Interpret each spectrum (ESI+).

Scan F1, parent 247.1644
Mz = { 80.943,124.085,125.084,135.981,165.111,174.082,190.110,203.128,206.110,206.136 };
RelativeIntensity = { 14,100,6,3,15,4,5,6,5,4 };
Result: Ion formula C12H19N6+; adduct and structure open. This scan alone may not settle the call. tR 595 s.
Peaks: 124.085 C6H10N3+ | 190.110 C9H12N5+ (C3H7N lost) | 203.128 C11H15N4+ (CH4N2 lost)

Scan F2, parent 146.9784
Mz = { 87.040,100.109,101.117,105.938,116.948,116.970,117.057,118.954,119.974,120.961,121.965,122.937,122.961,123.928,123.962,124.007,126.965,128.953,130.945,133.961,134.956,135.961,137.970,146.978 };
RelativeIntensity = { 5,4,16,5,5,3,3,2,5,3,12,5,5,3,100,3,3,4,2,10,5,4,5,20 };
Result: Reads as inorganic or metal-containing ion. tR 601 s.

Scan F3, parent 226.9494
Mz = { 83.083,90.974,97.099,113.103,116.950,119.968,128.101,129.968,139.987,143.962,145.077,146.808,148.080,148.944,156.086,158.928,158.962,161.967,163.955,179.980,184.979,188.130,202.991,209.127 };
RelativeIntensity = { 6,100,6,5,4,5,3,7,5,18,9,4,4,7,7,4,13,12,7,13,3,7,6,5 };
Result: Likely salt cluster ion: C3H3O6Na4+. This scan alone may not settle the call. tR 601 s.

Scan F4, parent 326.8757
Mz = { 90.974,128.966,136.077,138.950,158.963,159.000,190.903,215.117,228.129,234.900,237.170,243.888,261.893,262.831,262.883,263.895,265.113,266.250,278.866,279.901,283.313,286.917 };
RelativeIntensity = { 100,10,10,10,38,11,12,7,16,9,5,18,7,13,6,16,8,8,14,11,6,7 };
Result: Likely salt cluster ion: C2H6O6Cl2Na4K+. This scan alone may not settle the call. tR 592 s.

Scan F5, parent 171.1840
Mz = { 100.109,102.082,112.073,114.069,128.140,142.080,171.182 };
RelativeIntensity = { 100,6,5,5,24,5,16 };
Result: Ion formula C10H23N2+; adduct and structure open. This scan alone may not settle the call. Much of the strong signal is not assigned to this ion. tR 600 s.

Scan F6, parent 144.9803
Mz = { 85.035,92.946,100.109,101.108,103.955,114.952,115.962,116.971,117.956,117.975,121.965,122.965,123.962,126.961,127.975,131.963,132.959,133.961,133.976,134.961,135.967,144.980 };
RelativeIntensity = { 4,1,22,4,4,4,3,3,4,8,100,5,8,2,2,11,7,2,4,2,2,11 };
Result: Reads as inorganic or metal-containing ion. tR 601 s.

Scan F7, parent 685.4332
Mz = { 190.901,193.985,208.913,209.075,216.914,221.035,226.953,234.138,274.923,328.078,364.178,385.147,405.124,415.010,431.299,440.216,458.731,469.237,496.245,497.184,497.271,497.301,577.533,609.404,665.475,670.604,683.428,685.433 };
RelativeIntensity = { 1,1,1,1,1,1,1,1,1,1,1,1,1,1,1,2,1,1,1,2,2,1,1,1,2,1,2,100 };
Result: Best ion formula, uncertain: C42H63NaO4P+. Another ion of the same compound would help confirm this. tR 592 s.

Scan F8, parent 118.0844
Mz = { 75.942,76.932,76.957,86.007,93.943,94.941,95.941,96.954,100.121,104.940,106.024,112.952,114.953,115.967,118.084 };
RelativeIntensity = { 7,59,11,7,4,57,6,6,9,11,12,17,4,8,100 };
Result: Reads as inorganic or metal-containing ion. This scan alone may not settle the call. tR 601 s.

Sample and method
Species named by the depositors: Escherichia coli
Instrument: maXis 4G
This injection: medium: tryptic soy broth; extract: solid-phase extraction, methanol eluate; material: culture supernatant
Project: AMG Bloom Attack
Repository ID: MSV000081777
